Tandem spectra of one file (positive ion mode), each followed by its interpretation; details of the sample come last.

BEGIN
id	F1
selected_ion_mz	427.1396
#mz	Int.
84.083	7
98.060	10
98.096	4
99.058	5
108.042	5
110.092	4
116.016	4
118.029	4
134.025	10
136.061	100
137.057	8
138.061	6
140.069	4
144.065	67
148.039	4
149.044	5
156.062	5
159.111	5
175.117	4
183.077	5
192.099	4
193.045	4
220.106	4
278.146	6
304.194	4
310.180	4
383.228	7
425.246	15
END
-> Tentative composition C16H23N6O6S+. Confidence 0.58. It comes off at 153 s.
Assigned peaks: 98.060 C5H8NO+; 144.065 C6H10NO3+; 148.039 C8H6NO2+; 149.044 C5H9O5+; 183.077 C8H11N2O3+

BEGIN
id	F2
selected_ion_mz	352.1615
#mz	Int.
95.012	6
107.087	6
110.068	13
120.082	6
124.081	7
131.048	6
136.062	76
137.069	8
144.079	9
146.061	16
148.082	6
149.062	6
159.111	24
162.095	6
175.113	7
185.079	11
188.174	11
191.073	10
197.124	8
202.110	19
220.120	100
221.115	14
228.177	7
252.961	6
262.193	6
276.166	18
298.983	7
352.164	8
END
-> [M+H]+ of C15H21N5O5; probably N-2-Hydroxycyclopentyladenosine, OCC1OC(n2cnc3c(NC4CCCC4O)ncnc32)C(O)C1O or a near isomer. Class: Purine nucleosides. Confidence 0.74. It comes off at 176 s.
Assigned peaks: 131.048 C9H7O+; 136.062 C5H6N5+; 185.079 C7H11N3O3+•; 197.124 C5H17N4O4+; 202.110 C12H14N2O+•; 220.120 C10H14N5O+; 221.115 C11H15N3O2+•; 352.164 C15H22N5O5+ precursor
Possible structures for C15H21N5O5 [M+H]+ (probability): N-2-Hydroxycyclopentyladenosine, OCC1OC(n2cnc3c(NC4CCCC4O)ncnc32)C(O)C1O, p=0.44; none of these, p=0.56

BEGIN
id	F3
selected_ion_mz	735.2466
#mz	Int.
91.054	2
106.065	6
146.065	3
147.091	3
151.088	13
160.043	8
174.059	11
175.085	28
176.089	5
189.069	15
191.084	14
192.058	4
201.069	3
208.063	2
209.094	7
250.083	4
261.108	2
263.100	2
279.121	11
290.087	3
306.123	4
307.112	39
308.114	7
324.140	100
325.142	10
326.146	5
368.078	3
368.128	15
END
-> Tentative composition C32H43N6O10S2+. Class: Carboxylic acids and derivatives. Confidence 0.89. It comes off at 156 s.
Assigned peaks: 106.065 C7H8N+; 160.043 C6H10NO2S+; 174.059 C7H12NO2S+; 175.085 C8H9N5+•; 192.058 C9H10N3S+
Possible structures for C16H21N3O5S [2M+H]+ (probability): CC1(C)SC(C(NC(=O)C(N)c2ccccc2)C(=O)O)NC1C(=O)O, p=0.30; none of these, p=0.70

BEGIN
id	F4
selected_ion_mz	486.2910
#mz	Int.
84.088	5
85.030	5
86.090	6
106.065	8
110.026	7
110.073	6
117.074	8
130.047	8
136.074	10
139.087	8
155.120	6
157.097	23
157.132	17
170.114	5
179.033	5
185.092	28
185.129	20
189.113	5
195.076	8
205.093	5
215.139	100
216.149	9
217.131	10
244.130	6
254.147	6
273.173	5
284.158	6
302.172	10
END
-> Likely formula C22H39N5O7 ([M+H]+, ion C22H40N5O7+). Class: Polypeptides. This scan alone may not settle the call. Confidence 0.90. It comes off at 187 s.
Assigned peaks: 106.065 C7H8N+; 136.074 C6H8N4+•; 139.087 C7H11N2O+; 157.097 C7H13N2O2+; 157.132 C8H17N2O+; 179.033 C9H7O4+; 185.092 C8H13N2O3+; 189.113 C10H13N4+; 195.076 C9H11N2O3+; 205.093 C6H13N4O4+; 215.139 C10H19N2O3+; 216.149 C13H18N3+; 284.158 C13H22N3O4+
Possible structures for C22H39N5O7 [M+H]+ (probability): CC(C)CC(N)C(=O)NC(C)C(=O)NC(CO)C(=O)N1CCCC1C(=O)NC(C(=O)O)C(C)C (in silico), p=0.07; CC(C)CC(NC(=O)C(C)N)C(=O)NC(CO)C(=O)N1CCCC1C(=O)NC(C(=O)O)C(C)C (in silico), p=0.03; none of these, p=0.90

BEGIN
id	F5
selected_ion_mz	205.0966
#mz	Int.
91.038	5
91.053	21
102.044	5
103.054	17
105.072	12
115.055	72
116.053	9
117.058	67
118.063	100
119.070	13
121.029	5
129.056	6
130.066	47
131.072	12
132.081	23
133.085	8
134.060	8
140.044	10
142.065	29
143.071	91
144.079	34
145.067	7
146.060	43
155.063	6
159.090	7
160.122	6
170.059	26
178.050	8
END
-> Ion formula C11H13N2O2+; adduct and structure open. This scan alone may not settle the call. It comes off at 144 s.

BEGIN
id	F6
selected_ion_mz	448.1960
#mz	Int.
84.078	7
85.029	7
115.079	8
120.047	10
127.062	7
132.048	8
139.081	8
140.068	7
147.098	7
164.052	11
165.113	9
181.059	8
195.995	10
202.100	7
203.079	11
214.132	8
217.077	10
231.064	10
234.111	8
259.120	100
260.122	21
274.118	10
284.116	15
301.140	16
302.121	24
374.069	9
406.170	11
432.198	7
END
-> Tentative composition C19H26N7O6+. This scan alone may not settle the call. Confidence 0.63. It comes off at 175 s.
Assigned peaks: 127.062 C4H7N4O+; 165.113 C8H13N4+; 214.132 C13H16N3+; 217.077 C15H9N2+; 231.064 C13H11O4+; 234.111 C13H16NO3+; 274.118 C14H16N3O3+; 284.116 C16H16N2O3+•; 302.121 C9H16N7O5+; 406.170 C18H24N5O6+
Possible structures for C19H25N7O6 [M+H]+ (probability): NC1=NC2NCC(CNc3ccc(C(=O)NC(CCC(=O)O)C(=O)O)cc3)NC2C(=O)N1, p=0.32; none of these, p=0.68

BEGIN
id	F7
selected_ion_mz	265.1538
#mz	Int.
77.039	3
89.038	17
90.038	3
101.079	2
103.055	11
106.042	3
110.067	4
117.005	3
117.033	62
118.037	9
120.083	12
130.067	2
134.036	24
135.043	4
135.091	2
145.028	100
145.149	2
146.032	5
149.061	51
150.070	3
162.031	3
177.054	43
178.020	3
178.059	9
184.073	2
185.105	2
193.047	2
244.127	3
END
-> [M+H]+ of C14H20N2O3, probably Feruloylputrescine, COc1cc(C=CC(=O)NCCCCN)ccc1O. Class: Cinnamic acids and derivatives. Confidence 0.75. It comes off at 177 s.
Assigned peaks: 89.038 C7H5+; 103.055 C8H7+; 117.033 C8H5O+; 134.036 C8H6O2+•; 145.028 C9H5O2+; 177.054 C10H9O3+ feruloyl acylium
Possible structures for C14H20N2O3 [M+H]+ (probability): Feruloylputrescine, COc1cc(C=CC(=O)NCCCCN)ccc1O, p=0.75; none of these, p=0.25

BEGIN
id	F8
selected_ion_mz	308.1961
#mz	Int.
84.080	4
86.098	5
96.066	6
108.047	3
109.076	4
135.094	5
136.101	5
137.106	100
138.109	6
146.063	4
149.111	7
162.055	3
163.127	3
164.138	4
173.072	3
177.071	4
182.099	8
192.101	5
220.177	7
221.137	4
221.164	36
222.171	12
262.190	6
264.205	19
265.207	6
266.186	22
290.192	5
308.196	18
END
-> Likely formula C16H25N3O3 ([M+H]+, ion C16H26N3O3+). This scan alone may not settle the call. Confidence 0.84. It comes off at 152 s.
Assigned peaks: 84.080 C5H10N+; 137.106 C8H13N2+; 192.101 C11H14NO2+; 221.164 C13H21N2O+; 262.190 C15H24N3O+; 266.186 C14H24N3O2+; 308.196 C16H26N3O3+ precursor

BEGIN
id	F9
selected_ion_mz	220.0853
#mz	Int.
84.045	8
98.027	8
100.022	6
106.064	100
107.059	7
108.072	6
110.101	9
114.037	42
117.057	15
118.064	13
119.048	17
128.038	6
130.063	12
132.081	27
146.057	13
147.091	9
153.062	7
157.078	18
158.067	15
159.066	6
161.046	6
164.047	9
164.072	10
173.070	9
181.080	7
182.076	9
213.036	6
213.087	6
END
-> By mass alone: 147.091 C9H11N2+, 84.045 C4H6NO+. No formula scored well. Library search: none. It comes off at 184 s.

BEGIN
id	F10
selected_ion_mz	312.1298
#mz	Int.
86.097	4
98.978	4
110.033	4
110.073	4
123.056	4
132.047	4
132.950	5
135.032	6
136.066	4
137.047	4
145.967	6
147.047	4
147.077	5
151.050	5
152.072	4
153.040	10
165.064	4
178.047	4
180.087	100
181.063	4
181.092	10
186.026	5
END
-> [M+H]+ of C12H17N5O5, probably N2,N2-Dimethylguanosine, CN(C)c1nc2c(ncn2C2OC(CO)C(O)C2O)c(=O)[nH]1. Class: Purine nucleosides. Confidence 0.83. It comes off at 137 s.
Assigned peaks: 151.050 C7H7N2O2+; 153.040 C5H5N4O2+; 180.087 C7H10N5O+ (piece *n1cnc2c(=O)[nH]c(N(C)C)nc21)
Possible structures for C12H17N5O5 [M+H]+ (probability): N2,N2-Dimethylguanosine, CN(C)c1nc2c(ncn2C2OC(CO)C(O)C2O)c(=O)[nH]1, p=0.83; none of these, p=0.17

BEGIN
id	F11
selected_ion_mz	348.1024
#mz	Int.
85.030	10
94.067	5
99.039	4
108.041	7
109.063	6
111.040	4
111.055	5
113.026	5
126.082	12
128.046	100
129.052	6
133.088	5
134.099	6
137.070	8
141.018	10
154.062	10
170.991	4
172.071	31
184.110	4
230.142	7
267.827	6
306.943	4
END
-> [M+H]+ of C12H17N3O9; probably Cc1ncc([N+](=O)[O-])n1CCOC1OC(C(=O)O)C(O)C(O)C1O or a near isomer. Class: Organooxygen compounds. Confidence 0.74. It comes off at 62 s.
Assigned peaks: 111.055 C5H7N2O+; 128.046 C4H6N3O2+; 137.070 C7H9N2O+; 141.018 C6H5O4+; 172.071 C6H10N3O3+
Possible structures for C12H17N3O9 [M+H]+ (probability): Cc1ncc([N+](=O)[O-])n1CCOC1OC(C(=O)O)C(O)C(O)C1O, p=0.74; none of these, p=0.26

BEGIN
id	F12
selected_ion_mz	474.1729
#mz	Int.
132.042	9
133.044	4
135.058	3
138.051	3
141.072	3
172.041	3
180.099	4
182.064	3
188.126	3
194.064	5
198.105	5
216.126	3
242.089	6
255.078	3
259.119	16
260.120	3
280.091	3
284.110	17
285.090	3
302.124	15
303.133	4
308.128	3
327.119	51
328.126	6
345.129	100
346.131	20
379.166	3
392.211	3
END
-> [M+H]+ of C20H23N7O7, probably Folinic acid, Nc1nc(=O)c2c([nH]1)NCC(CNc1ccc(C(=O)NC(CCC(=O)O)C(=O)O)cc1)N2C=O. Class: Carboxylic acids and derivatives. Confidence 0.72. It comes off at 158 s.
Assigned peaks: 242.089 C8H12N5O4+; 259.119 C13H15N4O2+; 284.110 C9H14N7O4+; 345.129 C15H17N6O4+
Possible structures for C20H23N7O7 [M+H]+ (probability): Folinic acid, Nc1nc(=O)c2c([nH]1)NCC(CNc1ccc(C(=O)NC(CCC(=O)O)C(=O)O)cc1)N2C=O, p=0.72; CN1C(=O)c2nc(N)nc(=O)n2CC1CNc1ccc(C(=O)NC(CCC(=O)O)C(=O)O)cc1, p=0.05; 10-Formyltetrahydrofolate, Nc1nc2c(c(=O)[nH]1)NC(CN(C=O)c1ccc(C(=O)NC(CCC(=O)O)C(=O)O)cc1)CN2, p=0.03; none of these, p=0.20

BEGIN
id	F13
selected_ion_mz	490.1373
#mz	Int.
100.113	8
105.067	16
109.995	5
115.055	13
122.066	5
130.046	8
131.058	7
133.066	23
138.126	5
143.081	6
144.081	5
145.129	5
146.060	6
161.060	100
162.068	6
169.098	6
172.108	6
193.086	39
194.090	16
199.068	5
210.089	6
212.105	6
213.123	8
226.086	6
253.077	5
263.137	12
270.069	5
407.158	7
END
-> By mass alone: 144.081 C10H10N+, 100.113 C6H14N+. No formula scored well. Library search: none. It comes off at 163 s.

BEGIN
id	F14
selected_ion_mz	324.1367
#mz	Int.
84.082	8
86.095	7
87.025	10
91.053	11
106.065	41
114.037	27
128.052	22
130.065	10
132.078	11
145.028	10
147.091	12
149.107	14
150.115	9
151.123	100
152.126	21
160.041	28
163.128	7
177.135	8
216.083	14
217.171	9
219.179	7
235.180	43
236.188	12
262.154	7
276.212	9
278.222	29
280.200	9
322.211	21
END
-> Tentative composition C15H22N3O3S+. Confidence 0.65. It comes off at 173 s.
Assigned peaks: 86.095 C5H12N+; 91.053 C7H7+; 106.065 C7H8N+; 114.037 C5H8NS+; 128.052 C6H10NS+; 130.065 C9H8N+; 145.028 C9H5O2+; 147.091 C9H11N2+; 149.107 C9H13N2+; 151.123 C9H15N2+; 216.083 C13H14NS+; 217.171 C14H21N2+; 262.154 C14H20N3O2+
Possible structures for C15H21N3O3S [M+H]+ (probability): CC1(C)SC(CNC(=O)C(N)c2ccccc2)NC1C(=O)O, p=0.47; CC1(C)SC(C(N)C(=O)NCc2ccccc2)NC1C(=O)O, p=0.05; none of these, p=0.48

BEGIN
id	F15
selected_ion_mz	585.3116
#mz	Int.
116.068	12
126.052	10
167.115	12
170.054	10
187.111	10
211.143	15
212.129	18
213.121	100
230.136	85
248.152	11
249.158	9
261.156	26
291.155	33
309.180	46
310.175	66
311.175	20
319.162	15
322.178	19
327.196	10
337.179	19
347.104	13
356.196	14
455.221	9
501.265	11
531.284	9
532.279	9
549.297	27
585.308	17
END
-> Likely formula C27H44N4O10 ([M+H]+, ion C27H45N4O10+). Class: Carboxylic acids and derivatives. Confidence 0.88. It comes off at 172 s.
Assigned peaks: 187.111 C13H15O+; 211.143 C11H19N2O2+; 212.129 C11H18NO3+; 248.152 C14H20N2O2+•; 249.158 C14H21N2O2+; 291.155 C12H23N2O6+; 309.180 C16H25N2O4+; 310.175 C15H24N3O4+; 311.175 C19H23N2O2+; 319.162 C12H23N4O6+; 327.196 C21H27O3+; 356.196 C22H28O4+•; 501.265 C23H39N3O9+•; 585.308 C27H45N4O10+ precursor
Possible structures for C27H44N4O10 [M+H]+ (probability): CC(C)CC(NCC(=O)C(O)C(O)C(O)CO)C(=O)N1CCCC1C(=O)N1CCCC1C(=O)N1CCCC1C(=O)O (in silico), p=0.15; CCC(C)C(NCC(=O)C(O)C(O)C(O)CO)C(=O)N1CCCC1C(=O)N1CCCC1C(=O)N1CCCC1C(=O)O (in silico), p=0.05; none of these, p=0.80

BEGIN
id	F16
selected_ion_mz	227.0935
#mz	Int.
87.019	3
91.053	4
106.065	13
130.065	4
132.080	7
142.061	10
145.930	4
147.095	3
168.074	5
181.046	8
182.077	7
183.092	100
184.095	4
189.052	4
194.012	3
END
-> By mass alone: 132.080 C9H10N+, 106.065 C7H8N+. No formula scored well. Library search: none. It comes off at 188 s.

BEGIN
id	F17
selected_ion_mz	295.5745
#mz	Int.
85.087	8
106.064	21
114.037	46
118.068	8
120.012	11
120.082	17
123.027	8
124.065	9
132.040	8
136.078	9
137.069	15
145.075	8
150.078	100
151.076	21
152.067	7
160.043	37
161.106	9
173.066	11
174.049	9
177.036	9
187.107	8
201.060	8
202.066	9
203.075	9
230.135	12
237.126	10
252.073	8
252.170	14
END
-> No formula scored well. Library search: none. It comes off at 172 s.

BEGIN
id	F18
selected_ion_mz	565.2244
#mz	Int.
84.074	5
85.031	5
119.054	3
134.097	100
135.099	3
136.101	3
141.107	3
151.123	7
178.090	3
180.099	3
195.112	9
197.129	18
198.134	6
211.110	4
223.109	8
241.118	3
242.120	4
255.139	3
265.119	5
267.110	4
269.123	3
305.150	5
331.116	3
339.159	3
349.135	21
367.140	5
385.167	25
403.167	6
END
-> By mass alone: 151.123 C9H15N2+, 134.097 C9H12N+. No formula scored well. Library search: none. It comes off at 160 s.

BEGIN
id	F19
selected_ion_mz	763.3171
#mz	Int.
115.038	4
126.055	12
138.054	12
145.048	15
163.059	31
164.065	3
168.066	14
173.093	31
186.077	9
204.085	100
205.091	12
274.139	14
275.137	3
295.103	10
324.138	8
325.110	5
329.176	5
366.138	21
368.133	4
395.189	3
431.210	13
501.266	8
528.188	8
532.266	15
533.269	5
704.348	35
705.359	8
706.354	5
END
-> By mass alone: 168.066 C8H10NO3+, 126.055 C6H8NO2+. No formula scored well. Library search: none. It comes off at 154 s.

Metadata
Species: Mus musculus
Acquired on: maXis
Preparation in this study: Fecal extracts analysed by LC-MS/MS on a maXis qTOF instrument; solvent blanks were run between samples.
Method: maXis qTOF, LC-MS/MS
Treatment: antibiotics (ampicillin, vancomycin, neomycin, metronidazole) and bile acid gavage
Material: feces
Time: week 1
Study: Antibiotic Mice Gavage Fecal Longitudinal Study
